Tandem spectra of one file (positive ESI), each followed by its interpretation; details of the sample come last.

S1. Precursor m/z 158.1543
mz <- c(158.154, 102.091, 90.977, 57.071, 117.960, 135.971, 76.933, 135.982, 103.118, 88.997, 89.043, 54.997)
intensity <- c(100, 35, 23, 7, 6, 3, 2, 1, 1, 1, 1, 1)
ann <- c("C9H20NO+ (precursor)", "C5H12NO+ loss of C4H8", NA, "C4H9+", NA, NA, NA, NA, NA, NA, NA, NA)
ID: C9H20NO+; most likely C9H19NO as [M+H]+. No structure assigned. Estimated probability 0.78. tR 7.2 min.

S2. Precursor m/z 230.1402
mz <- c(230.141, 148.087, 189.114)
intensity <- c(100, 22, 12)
ann <- c("C12H16N5+ (precursor)", "C8H10N3+ loss of C4H6N2", "C10H13N4+ loss of C2H3N")
ID: Composition C12H16N5+; not identified further. This scan alone may not settle the call. Estimated probability 0.96. tR 7.2 min.

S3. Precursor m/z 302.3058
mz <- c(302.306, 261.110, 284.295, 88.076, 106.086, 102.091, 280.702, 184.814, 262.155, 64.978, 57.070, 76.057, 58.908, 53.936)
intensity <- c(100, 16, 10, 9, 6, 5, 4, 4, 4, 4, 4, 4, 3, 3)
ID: Composition C18H40NO2+; not identified further. tR 7.2 min.

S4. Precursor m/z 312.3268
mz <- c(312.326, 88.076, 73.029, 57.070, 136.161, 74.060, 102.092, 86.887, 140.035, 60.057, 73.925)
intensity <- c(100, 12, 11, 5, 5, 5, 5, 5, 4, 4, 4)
ann <- c("C20H42NO+ (precursor)", "C4H10NO+", NA, "C4H9+", NA, "C3H8NO+", "C5H12NO+", NA, NA, NA, NA)
ID: C20H42NO+; most likely C20H41NO as [M+H]+. No structure assigned. Estimated probability 0.80. tR 7.3 min.
Possible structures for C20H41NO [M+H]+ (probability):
- 4-hexadecylmorpholine, CCCCCCCCCCCCCCCCN1CCOCC1 (39%)
- Icosanamide, CCCCCCCCCCCCCCCCCCCC(N)=O (17%)
- N,N-bis(2-ethylhexyl)butanamide, CCCCC(CC)CN(CC(CC)CCCC)C(=O)CCC (4%)
- something else (40%)

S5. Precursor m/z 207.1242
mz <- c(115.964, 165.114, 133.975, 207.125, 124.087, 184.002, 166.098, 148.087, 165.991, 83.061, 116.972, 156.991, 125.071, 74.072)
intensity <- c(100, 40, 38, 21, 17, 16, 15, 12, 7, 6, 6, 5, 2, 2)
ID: Composition C10H15N4O+; not identified further. Another ion of the same compound would help confirm this. Some main peaks are unassigned, so the spectrum may be mixed. tR 7.3 min.

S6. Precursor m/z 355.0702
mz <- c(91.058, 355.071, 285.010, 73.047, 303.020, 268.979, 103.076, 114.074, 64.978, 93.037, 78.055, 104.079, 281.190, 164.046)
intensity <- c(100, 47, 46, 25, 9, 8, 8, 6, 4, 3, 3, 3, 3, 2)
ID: Likely siloxane background ion. Estimated probability 0.95. tR 7.4 min.

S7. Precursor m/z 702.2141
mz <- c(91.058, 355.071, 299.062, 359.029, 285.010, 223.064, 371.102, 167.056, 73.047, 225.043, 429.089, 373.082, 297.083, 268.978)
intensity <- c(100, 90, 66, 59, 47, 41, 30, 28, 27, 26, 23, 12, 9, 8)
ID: Likely siloxane background ion. Estimated probability 0.95. tR 7.4 min.

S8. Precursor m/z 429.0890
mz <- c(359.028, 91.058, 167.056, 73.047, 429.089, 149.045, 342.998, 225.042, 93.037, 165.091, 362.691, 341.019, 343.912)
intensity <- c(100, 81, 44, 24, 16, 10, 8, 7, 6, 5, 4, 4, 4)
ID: Likely siloxane background ion. Estimated probability 0.95. tR 7.4 min.

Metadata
MS platform: Q Exactive
Run type: blank
Title: Bacteriophage
